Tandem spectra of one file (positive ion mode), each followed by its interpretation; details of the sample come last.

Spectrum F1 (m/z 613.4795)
303.2229 4
319.2228 100 C18H32NaO3+
320.2243 21
321.2357 25
611.4661 6
613.4730 13
ID: Best ion formula, uncertain: C37H66NaO5+. This ion alone may not settle the call. Observed at 9.4 min.

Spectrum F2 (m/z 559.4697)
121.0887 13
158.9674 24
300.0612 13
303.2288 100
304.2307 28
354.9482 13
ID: Best ion formula, uncertain: C36H63O4+. This scan alone may not settle the call. Observed at 9.8 min.

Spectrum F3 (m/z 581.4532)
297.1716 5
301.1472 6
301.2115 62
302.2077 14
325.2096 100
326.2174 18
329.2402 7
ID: Best ion formula, uncertain: C36H62NaO4+. This scan alone may not settle the call. Much of the strong signal is not assigned to this ion. Observed at 9.8 min.

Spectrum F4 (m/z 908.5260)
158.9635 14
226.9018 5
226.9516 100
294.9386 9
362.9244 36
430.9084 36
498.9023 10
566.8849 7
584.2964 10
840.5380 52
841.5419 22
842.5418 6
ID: Best ion formula, uncertain: C47H81NaO13P+. What was isolated is the M+1 isotope of that ion. Observed at 12.2 min.

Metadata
Source given for the study: animalia
Instrument: maXis
Preparation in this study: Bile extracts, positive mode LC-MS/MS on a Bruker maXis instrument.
Material: bile
Method: positive mode LC-MS/MS, maXis
Dataset: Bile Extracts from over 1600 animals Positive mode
Tags: Bile Acids, Animals, Bile Salts
